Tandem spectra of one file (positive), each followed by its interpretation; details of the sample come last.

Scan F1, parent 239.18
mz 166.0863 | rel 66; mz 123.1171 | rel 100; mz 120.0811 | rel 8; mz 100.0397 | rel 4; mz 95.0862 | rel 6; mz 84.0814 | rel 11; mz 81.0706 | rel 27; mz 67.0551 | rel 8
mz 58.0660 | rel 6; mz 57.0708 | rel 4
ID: Unassigned. RT = 0.6 min

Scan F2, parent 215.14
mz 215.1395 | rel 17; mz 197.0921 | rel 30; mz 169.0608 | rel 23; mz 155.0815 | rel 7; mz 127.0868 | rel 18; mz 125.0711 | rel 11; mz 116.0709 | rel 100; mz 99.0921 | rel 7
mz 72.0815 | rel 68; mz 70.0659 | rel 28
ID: Unknown. RT = 0.6 min

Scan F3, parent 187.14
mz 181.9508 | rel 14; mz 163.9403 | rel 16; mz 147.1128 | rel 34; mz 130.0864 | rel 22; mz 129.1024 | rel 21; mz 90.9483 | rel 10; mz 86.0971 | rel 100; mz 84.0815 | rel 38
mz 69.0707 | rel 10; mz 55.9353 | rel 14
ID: No annotation. RT = 0.7 min

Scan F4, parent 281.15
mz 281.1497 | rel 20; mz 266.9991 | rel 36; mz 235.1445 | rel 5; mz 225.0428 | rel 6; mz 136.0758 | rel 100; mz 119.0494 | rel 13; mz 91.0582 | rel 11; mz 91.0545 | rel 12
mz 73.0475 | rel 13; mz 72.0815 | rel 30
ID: No confident match or formula. RT = 0.7 min

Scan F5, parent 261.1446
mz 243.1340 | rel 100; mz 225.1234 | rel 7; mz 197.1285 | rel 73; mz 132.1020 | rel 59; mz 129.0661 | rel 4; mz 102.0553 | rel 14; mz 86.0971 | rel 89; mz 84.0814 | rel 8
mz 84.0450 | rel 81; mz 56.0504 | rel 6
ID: No annotation. RT = 0.7 min

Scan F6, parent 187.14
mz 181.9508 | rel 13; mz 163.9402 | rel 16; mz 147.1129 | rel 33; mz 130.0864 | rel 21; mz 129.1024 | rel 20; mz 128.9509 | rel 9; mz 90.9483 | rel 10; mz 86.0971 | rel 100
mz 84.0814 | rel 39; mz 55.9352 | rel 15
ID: No confident match or formula. RT = 0.7 min

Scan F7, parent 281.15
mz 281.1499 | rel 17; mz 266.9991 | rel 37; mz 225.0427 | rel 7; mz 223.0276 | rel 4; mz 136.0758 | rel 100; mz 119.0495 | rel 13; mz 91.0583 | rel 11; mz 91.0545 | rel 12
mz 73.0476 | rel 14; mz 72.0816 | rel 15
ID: No annotation. RT = 0.7 min

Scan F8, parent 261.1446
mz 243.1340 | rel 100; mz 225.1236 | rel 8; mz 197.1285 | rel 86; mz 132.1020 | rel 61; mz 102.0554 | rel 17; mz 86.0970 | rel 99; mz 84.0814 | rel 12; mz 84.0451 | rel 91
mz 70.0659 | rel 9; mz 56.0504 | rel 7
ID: Unassigned. RT = 0.7 min

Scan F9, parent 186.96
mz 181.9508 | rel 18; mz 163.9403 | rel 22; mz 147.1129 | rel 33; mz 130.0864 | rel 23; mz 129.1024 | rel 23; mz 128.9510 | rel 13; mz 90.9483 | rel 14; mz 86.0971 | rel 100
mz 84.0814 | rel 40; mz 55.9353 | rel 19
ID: Likely inorganic or metal-containing ion. RT = 0.7 min

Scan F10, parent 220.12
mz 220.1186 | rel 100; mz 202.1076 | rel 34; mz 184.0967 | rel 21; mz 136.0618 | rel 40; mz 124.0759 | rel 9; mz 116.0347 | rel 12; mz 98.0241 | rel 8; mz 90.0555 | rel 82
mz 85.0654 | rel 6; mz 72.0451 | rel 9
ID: Not annotated. RT = 0.7 min

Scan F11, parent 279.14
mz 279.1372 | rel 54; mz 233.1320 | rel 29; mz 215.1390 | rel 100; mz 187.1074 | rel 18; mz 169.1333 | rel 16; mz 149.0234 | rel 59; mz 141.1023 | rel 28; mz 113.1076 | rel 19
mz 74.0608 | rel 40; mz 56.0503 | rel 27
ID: No confident match or formula. RT = 0.7 min

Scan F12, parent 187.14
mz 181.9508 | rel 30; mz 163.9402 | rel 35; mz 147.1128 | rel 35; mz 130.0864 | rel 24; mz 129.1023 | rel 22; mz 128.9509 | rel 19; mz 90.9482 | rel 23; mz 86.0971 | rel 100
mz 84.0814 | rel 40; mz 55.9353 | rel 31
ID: No annotation. RT = 0.7 min

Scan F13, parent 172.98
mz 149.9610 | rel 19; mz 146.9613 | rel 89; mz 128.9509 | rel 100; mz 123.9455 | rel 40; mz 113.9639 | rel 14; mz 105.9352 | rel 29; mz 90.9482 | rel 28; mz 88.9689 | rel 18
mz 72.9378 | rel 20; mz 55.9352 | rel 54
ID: Likely inorganic or metal-containing ion. RT = 0.7 min

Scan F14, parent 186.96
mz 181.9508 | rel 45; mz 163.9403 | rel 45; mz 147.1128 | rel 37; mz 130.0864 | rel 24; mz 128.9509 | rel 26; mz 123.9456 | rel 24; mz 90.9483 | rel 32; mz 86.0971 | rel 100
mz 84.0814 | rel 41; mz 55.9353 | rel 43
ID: Likely inorganic or metal-containing ion. RT = 0.7 min

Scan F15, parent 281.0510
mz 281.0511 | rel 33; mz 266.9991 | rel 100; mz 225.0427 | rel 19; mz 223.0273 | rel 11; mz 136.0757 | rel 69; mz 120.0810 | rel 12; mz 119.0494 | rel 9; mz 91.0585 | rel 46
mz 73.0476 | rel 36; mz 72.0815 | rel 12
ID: Likely metal adduct ion. RT = 0.7 min

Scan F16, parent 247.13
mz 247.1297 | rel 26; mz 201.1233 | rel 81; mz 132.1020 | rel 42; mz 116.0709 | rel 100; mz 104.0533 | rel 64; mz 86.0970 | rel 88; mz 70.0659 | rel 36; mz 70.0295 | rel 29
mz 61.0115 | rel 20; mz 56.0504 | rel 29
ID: No confident match or formula. RT = 0.7 min

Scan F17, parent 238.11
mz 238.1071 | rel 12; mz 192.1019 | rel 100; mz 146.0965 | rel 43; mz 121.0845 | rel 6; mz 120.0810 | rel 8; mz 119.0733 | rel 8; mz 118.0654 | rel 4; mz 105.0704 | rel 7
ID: No annotation. RT = 0.8 min

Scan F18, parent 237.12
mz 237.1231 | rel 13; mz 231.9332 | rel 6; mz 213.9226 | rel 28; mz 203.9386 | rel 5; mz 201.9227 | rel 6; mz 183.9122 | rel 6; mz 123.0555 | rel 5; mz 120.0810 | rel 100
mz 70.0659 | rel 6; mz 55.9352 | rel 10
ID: Not annotated. RT = 0.8 min

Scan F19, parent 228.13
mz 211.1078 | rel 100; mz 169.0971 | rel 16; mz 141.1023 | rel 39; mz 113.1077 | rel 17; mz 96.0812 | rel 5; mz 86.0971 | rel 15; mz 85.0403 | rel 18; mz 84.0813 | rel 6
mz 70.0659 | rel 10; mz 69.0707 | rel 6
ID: Not annotated. RT = 0.8 min

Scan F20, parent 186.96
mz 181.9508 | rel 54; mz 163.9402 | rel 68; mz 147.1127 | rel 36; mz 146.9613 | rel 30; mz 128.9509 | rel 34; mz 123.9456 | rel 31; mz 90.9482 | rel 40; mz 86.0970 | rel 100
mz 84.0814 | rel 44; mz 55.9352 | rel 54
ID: Likely inorganic or metal-containing ion. RT = 0.8 min

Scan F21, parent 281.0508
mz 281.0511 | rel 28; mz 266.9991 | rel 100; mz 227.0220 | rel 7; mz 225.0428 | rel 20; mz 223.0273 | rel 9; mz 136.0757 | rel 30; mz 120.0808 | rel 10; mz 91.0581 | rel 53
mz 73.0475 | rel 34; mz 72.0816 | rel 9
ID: Likely siloxane background ion. RT = 0.8 min

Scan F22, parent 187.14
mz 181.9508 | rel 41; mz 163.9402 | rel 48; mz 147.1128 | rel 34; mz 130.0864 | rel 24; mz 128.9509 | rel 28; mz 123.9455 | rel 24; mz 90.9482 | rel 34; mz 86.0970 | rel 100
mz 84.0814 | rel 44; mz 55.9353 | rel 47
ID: No annotation. RT = 0.8 min

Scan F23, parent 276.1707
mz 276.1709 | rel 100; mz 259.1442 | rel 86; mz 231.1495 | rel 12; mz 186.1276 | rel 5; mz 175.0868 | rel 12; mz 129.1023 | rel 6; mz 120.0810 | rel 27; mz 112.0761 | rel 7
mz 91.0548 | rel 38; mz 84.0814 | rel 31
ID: No confident match or formula. RT = 0.8 min

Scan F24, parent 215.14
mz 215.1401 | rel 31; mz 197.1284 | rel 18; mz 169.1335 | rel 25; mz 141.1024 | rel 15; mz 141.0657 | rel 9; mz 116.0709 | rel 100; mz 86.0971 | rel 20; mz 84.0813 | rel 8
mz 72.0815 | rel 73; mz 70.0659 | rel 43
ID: Unknown. RT = 0.8 min

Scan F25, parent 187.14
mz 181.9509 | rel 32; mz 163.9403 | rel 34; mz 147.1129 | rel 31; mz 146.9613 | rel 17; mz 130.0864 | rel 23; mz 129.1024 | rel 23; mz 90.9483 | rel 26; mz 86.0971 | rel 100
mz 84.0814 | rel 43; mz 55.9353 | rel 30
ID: Not annotated. RT = 0.8 min

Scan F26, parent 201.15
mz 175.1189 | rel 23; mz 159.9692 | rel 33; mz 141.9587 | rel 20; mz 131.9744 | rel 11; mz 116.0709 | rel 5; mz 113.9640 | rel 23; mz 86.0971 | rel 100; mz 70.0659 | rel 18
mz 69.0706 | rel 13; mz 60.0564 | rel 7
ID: Not annotated. RT = 0.8 min

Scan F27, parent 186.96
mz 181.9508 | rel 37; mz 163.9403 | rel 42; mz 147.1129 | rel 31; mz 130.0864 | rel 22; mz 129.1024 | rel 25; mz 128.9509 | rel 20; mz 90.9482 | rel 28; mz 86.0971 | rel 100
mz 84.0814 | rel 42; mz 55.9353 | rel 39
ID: Likely inorganic or metal-containing ion. RT = 0.8 min

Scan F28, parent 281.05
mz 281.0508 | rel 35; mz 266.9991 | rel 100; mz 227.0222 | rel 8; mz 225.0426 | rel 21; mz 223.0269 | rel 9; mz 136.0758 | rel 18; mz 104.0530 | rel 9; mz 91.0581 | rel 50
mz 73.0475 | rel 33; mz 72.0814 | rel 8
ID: Likely siloxane background ion. RT = 0.8 min

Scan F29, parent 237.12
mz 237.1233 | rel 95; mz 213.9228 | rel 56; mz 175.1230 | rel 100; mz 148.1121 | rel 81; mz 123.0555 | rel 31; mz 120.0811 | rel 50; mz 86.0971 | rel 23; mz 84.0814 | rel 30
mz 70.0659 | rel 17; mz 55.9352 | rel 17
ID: No confident match or formula. RT = 0.8 min

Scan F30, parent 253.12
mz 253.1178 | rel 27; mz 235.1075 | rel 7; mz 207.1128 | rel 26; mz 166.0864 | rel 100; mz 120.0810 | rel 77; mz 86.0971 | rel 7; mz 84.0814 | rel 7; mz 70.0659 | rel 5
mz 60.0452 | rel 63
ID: No annotation. RT = 0.8 min

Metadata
Species: Arthrinium phaeospermum
Instrument: Q Exactive Plus
Preparation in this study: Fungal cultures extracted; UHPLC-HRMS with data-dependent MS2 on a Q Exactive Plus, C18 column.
Method: UHPLC-HRMS ddMS2 C18 Q Exactive Plus
Title: environmental fungi dataset 01
MassIVE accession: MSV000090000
